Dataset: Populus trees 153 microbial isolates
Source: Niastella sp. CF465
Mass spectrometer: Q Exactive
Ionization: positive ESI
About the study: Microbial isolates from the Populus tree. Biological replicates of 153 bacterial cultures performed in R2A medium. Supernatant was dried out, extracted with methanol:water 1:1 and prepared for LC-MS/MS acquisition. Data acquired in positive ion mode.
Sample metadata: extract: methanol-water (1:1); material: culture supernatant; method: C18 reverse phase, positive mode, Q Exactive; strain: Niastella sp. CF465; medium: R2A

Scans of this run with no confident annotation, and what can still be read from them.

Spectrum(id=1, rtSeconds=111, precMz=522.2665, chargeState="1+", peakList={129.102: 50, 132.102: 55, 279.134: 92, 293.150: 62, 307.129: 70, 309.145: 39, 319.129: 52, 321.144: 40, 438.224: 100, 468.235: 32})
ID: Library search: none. No confident formula. Losses from the precursor: 3 H2O to 468.235. By mass alone: 132.102 C6H14NO2+.

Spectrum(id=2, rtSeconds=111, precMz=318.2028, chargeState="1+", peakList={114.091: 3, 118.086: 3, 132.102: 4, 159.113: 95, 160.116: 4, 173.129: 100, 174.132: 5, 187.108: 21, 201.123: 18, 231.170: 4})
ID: Ion C14H28N3O5+, likely [M+H]+ of C14H27N3O5; structure open. Likely class: Carboxylic acids and derivatives.
Peak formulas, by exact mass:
  231.170 C11H23N2O3+ (loss of C3H5NO2)
  201.123 C9H17N2O3+
  187.108 C8H15N2O3+
  173.129 C8H17N2O2+
  159.113 C7H15N2O2+
Ranked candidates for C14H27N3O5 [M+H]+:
  Ser-Val-Leu, CC(C)CC(NC(=O)C(NC(=O)C(N)CO)C(C)C)C(=O)O: 25%
  Ser-Val-Ile, CCC(C)C(NC(=O)C(NC(=O)C(N)CO)C(C)C)C(=O)O: 12%
  not listed: 63%

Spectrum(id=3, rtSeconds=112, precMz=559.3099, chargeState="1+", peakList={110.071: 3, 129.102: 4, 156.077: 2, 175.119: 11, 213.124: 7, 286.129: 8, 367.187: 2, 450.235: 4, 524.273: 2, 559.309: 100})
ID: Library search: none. Candidate ion formulas, none certain: C24H43N6O9+ (score 0.25, explains 100%). Losses from the precursor: H2O + NH3 to 524.273. By mass alone: 156.077 C6H10N3O2+, 110.071 C5H8N3+.

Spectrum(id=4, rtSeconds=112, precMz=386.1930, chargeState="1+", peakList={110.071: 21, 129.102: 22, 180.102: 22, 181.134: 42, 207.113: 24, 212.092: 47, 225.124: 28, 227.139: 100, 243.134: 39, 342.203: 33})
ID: Ion C17H28N3O7+, likely [M+H]+ of C17H27N3O7; structure open.
Peak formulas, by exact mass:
  342.203 C16H28N3O5+ (loss of CO2)
  243.134 C11H19N2O4+
  227.139 C11H19N2O3+
  225.124 C11H17N2O3+
  212.092 C10H14NO4+
  207.113 C11H15N2O2+
  181.134 C10H17N2O+
  180.102 C10H14NO2+
  110.071 C5H8N3+

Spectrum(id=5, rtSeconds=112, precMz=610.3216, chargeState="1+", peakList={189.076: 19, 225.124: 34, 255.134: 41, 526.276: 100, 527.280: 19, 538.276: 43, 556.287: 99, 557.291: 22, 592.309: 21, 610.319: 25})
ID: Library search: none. No confident formula.

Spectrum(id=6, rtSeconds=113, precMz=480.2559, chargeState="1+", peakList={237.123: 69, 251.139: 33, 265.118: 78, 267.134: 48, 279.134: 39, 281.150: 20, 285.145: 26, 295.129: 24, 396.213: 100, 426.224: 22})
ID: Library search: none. No confident formula. Losses from the precursor: 3 H2O to 426.224.

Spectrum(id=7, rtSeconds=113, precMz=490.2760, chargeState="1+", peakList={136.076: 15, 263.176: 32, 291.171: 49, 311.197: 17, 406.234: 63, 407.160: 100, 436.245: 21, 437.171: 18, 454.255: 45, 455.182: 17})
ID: Best ion formula, uncertain: C22H40N3O9+. This scan alone may not settle the call.
Peak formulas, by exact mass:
  454.255 C22H36N3O7+ (loss of 2 H2O)
  436.245 C22H34N3O6+ (loss of 3 H2O)
  406.234 C21H32N3O5+ (loss of CH8O4)
  311.197 C16H27N2O4+
  263.176 C15H23N2O2+
  136.076 C8H10NO+

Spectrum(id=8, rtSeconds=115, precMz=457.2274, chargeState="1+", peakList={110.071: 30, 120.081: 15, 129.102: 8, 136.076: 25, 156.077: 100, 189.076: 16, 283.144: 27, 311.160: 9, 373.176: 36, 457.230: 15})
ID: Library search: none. No confident formula. By mass alone: 156.077 C6H10N3O2+, 136.076 C8H10NO+, 110.071 C5H8N3+.

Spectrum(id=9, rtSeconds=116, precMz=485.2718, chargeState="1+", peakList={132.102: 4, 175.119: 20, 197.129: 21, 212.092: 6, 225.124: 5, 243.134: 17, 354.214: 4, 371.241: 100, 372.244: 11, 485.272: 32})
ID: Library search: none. No confident formula.

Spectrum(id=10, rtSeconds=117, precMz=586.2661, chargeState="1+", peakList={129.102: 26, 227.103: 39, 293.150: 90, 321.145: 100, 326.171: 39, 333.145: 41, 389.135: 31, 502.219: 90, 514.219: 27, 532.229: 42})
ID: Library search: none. No confident formula.

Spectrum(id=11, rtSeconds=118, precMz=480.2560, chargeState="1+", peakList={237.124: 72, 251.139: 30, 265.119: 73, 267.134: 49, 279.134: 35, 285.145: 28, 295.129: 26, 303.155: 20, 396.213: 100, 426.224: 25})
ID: Ion C20H38N3O10+, likely [M+H]+ of C20H37N3O10; structure open. This scan alone may not settle the call.
Peak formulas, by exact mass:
  426.224 C20H32N3O7+ (loss of 3 H2O)
  396.213 C19H30N3O6+ (loss of CH8O4)
  303.155 C13H23N2O6+
  285.145 C13H21N2O5+
  251.139 C13H19N2O3+
  237.124 C12H17N2O3+

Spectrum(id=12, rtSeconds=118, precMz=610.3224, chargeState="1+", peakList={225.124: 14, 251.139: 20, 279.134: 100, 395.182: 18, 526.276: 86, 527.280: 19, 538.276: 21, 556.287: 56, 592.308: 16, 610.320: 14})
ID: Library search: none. No confident formula.

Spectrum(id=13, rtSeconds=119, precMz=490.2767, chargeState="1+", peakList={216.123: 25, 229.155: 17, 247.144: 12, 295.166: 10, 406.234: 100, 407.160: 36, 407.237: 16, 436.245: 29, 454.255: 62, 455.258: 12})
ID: Ion C22H40N3O9+, likely [M+H]+ of C22H39N3O9; structure open.
Peak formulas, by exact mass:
  454.255 C22H36N3O7+ (loss of 2 H2O)
  436.245 C22H34N3O6+ (loss of 3 H2O)
  406.234 C21H32N3O5+ (loss of CH8O4)
  295.166 C15H23N2O4+
  247.144 C14H19N2O2+
  229.155 C11H21N2O3+
  216.123 C10H18NO4+

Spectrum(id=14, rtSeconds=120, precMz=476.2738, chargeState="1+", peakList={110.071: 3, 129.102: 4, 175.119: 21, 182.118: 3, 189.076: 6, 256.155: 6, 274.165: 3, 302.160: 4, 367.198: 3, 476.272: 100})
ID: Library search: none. No confident formula. By mass alone: 110.071 C5H8N3+.

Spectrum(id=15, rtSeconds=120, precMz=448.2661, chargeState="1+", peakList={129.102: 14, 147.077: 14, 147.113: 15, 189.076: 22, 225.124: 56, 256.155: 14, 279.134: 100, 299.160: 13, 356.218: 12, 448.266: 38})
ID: Ion C20H38N3O8+, likely [M+H]+ of C20H37N3O8; structure open.
Peak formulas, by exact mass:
  448.266 C20H38N3O8+ (precursor)
  356.218 C17H30N3O5+ (loss of C3H8O3)
  299.160 C14H23N2O5+
  256.155 C13H22NO4+
  225.124 C11H17N2O3+
  189.076 C8H13O5+
  147.113 C6H15N2O2+
  147.077 C5H11N2O3+

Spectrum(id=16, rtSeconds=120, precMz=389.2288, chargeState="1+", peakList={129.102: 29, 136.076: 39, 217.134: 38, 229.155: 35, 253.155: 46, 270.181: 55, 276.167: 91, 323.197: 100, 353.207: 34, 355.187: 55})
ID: Ion C18H33N2O7+, likely [M+H]+ of C18H32N2O7; structure open. This scan alone may not settle the call.
Peak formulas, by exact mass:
  355.187 C17H27N2O6+ (loss of CH6O)
  353.207 C18H29N2O5+ (loss of 2 H2O)
  323.197 C17H27N2O4+ (loss of CH6O3)
  253.155 C13H21N2O3+
  229.155 C11H21N2O3+
  136.076 C8H10NO+

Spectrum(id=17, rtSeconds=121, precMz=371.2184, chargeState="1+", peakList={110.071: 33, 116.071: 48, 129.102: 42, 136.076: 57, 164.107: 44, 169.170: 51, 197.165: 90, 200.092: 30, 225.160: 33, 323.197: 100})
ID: Best ion formula, uncertain: C18H31N2O6+.
Peak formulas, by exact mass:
  323.197 C17H27N2O4+ (loss of CH4O2)
  225.160 C12H21N2O2+
  200.092 C9H14NO4+
  197.165 C11H21N2O+
  169.170 C10H21N2+
  164.107 C10H14NO+
  136.076 C8H10NO+
  116.071 C5H10NO2+

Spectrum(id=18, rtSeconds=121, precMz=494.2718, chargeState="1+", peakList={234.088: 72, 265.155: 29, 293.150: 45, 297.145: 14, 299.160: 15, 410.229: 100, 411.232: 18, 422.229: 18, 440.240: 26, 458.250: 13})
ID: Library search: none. No confident formula. Losses from the precursor: 2 H2O to 458.250, 3 H2O to 440.240.

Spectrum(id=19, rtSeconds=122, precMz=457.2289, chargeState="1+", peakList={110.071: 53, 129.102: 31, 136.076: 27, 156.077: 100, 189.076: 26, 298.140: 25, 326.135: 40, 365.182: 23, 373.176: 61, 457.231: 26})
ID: Best ion formula, uncertain: C20H33N4O8+. This ion alone may not settle the call.
Peak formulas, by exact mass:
  457.231 C20H33N4O8+ (precursor)
  365.182 C17H25N4O5+ (loss of C3H8O3)
  326.135 C14H20N3O6+
  298.140 C13H20N3O5+
  189.076 C8H13O5+
  156.077 C6H10N3O2+
  136.076 C8H10NO+
  110.071 C5H8N3+

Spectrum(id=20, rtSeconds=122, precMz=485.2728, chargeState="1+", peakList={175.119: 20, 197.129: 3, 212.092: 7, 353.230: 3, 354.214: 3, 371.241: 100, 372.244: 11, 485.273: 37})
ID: Best ion formula, uncertain: C21H37N6O7+.
Peak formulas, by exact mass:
  485.273 C21H37N6O7+ (precursor)
  371.241 C16H31N6O4+
  212.092 C10H14NO4+
  175.119 C6H15N4O2+

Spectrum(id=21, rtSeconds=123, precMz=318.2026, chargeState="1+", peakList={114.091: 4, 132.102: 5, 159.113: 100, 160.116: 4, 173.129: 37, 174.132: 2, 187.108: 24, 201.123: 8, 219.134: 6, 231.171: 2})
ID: Ion C14H28N3O5+, likely [M+H]+ of C14H27N3O5; structure open. Likely class: Carboxylic acids and derivatives.
Peak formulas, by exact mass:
  219.134 C9H19N2O4+ (loss of C5H9NO)
  201.123 C9H17N2O3+
  187.108 C8H15N2O3+
  173.129 C8H17N2O2+
  159.113 C7H15N2O2+
  132.102 C6H14NO2+
Ranked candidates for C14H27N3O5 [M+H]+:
  Ser-Val-Leu, CC(C)CC(NC(=O)C(NC(=O)C(N)CO)C(C)C)C(=O)O: 25%
  Ser-Val-Ile, CCC(C)C(NC(=O)C(NC(=O)C(N)CO)C(C)C)C(=O)O: 12%
  not listed: 63%

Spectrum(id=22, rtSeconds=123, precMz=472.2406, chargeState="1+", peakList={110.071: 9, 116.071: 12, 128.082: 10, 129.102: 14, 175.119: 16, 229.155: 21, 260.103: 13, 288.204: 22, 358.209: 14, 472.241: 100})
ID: Best ion formula, uncertain: C20H34N5O8+.
Peak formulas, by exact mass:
  472.241 C20H34N5O8+ (precursor)
  358.209 C15H28N5O5+
  288.204 C12H26N5O3+
  229.155 C11H21N2O3+
  175.119 C6H15N4O2+
  128.082 C5H10N3O+
  116.071 C5H10NO2+
  110.071 C5H8N3+

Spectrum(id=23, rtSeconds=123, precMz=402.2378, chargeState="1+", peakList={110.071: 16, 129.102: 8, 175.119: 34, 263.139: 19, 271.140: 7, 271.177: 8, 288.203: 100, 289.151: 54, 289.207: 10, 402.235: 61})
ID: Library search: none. No confident formula. By mass alone: 110.071 C5H8N3+.

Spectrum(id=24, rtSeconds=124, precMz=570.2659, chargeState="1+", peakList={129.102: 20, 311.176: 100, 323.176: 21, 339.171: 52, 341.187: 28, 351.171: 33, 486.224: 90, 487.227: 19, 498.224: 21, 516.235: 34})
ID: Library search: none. No confident formula. Losses from the precursor: 3 H2O to 516.235.

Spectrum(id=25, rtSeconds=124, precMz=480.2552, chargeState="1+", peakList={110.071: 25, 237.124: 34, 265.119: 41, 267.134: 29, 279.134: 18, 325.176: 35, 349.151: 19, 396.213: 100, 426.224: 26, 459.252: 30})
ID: Ion C20H38N3O10+, likely [M+H]+ of C20H37N3O10; structure open. This scan alone may not settle the call.
Peak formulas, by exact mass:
  426.224 C20H32N3O7+ (loss of 3 H2O)
  396.213 C19H30N3O6+ (loss of CH8O4)
  349.151 C15H25O9+
  237.124 C12H17N2O3+
  110.071 C5H8N3+

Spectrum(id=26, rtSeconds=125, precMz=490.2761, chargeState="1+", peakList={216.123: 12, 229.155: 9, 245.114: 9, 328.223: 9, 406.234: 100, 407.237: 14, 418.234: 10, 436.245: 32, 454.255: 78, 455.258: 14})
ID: Best ion formula, uncertain: C22H40N3O9+.
Peak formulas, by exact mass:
  454.255 C22H36N3O7+ (loss of 2 H2O)
  436.245 C22H34N3O6+ (loss of 3 H2O)
  418.234 C22H32N3O5+ (loss of H8O4)
  406.234 C21H32N3O5+ (loss of CH8O4)
  328.223 C16H30N3O4+
  245.114 C10H17N2O5+
  229.155 C11H21N2O3+
  216.123 C10H18NO4+

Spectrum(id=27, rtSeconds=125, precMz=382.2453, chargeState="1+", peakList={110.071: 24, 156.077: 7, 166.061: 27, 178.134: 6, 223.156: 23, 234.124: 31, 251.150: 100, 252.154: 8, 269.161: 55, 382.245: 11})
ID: Tentatively CCC(C)C(N)C(=O)NC(Cc1cnc[nH]1)C(=O)NC(CC(C)C)C(=O)O or a related isomer (C18H31N5O4, [M+H]+). Likely class: Polypeptides.
Peak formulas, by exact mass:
  382.245 C18H32N5O4+ (precursor)
  269.161 C12H21N4O3+
  251.150 C12H19N4O2+
  234.124 C12H16N3O2+
  223.156 C11H19N4O+
  178.134 C10H16N3+
  166.061 C7H8N3O2+
  156.077 C6H10N3O2+
  110.071 C5H8N3+

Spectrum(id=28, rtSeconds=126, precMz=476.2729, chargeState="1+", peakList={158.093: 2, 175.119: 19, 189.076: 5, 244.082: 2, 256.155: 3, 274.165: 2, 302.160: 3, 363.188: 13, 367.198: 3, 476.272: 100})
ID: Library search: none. Candidate ion formulas, none certain: C20H38N5O8+ (score 0.12, explains 96%). By mass alone: 158.093 C6H12N3O2+.

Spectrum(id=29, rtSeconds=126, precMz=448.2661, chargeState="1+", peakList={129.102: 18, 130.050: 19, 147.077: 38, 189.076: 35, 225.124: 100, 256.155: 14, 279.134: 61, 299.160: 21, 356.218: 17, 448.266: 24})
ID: Ion C20H38N3O8+, likely [M+H]+ of C20H37N3O8; structure open.
Peak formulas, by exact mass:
  448.266 C20H38N3O8+ (precursor)
  356.218 C17H30N3O5+ (loss of C3H8O3)
  299.160 C14H23N2O5+
  256.155 C13H22NO4+
  225.124 C11H17N2O3+
  189.076 C8H13O5+
  147.077 C5H11N2O3+
  130.050 C5H8NO3+

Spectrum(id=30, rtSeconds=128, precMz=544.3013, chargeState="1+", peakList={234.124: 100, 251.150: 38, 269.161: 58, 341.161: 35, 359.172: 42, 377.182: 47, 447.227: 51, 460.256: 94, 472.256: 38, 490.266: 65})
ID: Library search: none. No confident formula.
